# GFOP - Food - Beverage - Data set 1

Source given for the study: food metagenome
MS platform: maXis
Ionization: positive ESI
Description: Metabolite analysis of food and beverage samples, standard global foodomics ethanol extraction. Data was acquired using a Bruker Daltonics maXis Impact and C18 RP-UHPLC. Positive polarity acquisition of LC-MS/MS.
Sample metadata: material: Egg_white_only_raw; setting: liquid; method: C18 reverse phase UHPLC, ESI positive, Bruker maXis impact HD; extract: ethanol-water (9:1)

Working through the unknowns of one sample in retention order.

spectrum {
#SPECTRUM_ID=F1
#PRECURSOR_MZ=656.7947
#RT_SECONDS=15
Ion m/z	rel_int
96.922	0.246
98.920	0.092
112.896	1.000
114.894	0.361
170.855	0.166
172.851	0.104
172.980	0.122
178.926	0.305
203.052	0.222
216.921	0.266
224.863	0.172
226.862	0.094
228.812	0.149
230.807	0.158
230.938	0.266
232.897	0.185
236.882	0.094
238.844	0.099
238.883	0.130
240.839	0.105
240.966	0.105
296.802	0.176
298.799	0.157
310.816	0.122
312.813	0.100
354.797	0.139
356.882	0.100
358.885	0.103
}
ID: Reads as inorganic or metal-containing ion.

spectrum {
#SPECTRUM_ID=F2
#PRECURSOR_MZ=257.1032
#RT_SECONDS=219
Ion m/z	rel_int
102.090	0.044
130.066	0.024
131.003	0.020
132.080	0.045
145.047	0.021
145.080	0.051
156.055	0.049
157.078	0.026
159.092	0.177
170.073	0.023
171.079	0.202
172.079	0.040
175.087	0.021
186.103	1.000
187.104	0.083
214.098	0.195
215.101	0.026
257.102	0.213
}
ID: [M+H]+ of C13H12N4O2, probably Lumiflavin, Cc1cc2nc3c(O)nc(=O)nc-3n(C)c2cc1C.
Structure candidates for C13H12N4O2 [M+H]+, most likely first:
- Lumiflavin, Cc1cc2nc3c(O)nc(=O)nc-3n(C)c2cc1C (0.79)
- something else (0.21)
Assigned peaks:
- 132.080: C9H10N+
- 156.055: C9H6N3+
- 159.092: C10H11N2+ loss of C3H2N2O2
- 171.079: C10H9N3+•
- 186.103: C11H12N3+ loss of C2HNO2
- 214.098: C12H12N3O+ loss of HNCO
- 257.102: C13H13N4O2+ (precursor)

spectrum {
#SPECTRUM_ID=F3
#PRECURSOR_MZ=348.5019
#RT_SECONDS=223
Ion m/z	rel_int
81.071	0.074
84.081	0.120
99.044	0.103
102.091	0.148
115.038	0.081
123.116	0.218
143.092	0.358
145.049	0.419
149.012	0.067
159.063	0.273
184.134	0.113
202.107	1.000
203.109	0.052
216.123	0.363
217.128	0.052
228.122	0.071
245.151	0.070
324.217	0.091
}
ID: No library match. No formula scored well. Fragments with one fitting formula: 143.092 C5H11N4O+, 123.116 C9H15+, 84.081 C5H10N+, 81.071 C6H9+.

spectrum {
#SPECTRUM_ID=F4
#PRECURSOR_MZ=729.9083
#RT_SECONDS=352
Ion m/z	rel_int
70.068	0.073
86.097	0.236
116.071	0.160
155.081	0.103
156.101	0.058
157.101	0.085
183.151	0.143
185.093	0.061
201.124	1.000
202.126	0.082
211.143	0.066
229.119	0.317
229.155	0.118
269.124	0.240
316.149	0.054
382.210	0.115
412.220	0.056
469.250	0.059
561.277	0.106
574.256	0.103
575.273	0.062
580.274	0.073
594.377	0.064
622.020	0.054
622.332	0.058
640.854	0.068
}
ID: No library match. No formula scored well. Fragments with one fitting formula: 157.101 C12H13+, 155.081 C7H11N2O2+, 116.071 C5H10NO2+.

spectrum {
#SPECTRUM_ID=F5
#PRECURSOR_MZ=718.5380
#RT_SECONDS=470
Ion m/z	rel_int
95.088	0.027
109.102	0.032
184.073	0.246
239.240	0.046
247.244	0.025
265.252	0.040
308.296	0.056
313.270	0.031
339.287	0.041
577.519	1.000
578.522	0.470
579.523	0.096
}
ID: The ion is C39H77NO8P+. A better scan would help confirm this.
Assigned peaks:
- 577.519: C37H69O4+

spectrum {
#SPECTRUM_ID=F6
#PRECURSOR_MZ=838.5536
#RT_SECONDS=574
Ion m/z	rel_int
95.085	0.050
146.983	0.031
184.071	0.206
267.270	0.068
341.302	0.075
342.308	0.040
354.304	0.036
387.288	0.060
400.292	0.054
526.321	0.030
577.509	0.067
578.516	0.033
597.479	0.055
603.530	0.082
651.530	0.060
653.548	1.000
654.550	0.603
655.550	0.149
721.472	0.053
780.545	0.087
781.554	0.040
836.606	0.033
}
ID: Ion formula probably C46H79NO10P+. The selected precursor is its M+2 isotope peak.

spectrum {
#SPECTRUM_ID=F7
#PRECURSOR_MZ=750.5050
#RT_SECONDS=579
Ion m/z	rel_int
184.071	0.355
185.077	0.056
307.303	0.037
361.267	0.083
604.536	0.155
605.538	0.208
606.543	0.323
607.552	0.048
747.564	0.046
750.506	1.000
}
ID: Ion formula probably C42H73NO8P+.

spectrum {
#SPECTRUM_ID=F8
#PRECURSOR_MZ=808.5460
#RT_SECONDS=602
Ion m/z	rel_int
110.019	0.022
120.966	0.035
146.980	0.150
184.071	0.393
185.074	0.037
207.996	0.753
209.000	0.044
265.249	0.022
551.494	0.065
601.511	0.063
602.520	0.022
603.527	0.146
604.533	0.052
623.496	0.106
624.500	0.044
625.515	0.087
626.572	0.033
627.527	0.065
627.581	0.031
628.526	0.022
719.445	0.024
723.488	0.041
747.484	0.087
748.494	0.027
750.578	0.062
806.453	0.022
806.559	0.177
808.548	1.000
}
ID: Ion formula probably C43H80NNaO9P+.
Assigned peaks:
- 146.980: C3HNO6+•
- 626.572: C38H76NO5+
- 808.548: C43H80NNaO9P+ (precursor)

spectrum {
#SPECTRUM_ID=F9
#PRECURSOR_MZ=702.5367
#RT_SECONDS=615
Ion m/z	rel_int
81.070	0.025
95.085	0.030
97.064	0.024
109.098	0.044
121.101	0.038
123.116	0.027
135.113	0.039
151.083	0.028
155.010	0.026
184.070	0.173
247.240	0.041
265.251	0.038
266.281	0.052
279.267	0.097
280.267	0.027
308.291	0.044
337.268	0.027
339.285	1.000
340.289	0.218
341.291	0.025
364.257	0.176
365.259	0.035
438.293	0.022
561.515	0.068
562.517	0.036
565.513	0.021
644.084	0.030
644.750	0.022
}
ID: Ion formula probably C35H76NO12+. This spectrum alone may not be enough to confirm it. Some main peaks are unassigned, so the spectrum may be mixed.

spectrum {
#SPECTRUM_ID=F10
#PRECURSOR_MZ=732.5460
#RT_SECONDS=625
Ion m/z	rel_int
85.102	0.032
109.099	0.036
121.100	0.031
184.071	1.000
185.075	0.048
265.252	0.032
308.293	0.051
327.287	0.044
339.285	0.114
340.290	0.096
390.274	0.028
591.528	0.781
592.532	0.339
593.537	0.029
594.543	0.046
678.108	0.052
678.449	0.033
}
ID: Ion formula probably C40H77NO8P+. The selected precursor is its M+2 isotope peak.

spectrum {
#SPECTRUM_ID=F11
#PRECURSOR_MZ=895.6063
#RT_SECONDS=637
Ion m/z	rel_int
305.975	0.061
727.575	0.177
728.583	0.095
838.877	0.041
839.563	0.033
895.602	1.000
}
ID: Ion formula probably C45H88N2O13P+. Another ion of the same compound would help confirm this.
Assigned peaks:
- 839.563: C43H84O13P+ loss of C2H4N2
- 895.602: C45H88N2O13P+ (precursor)
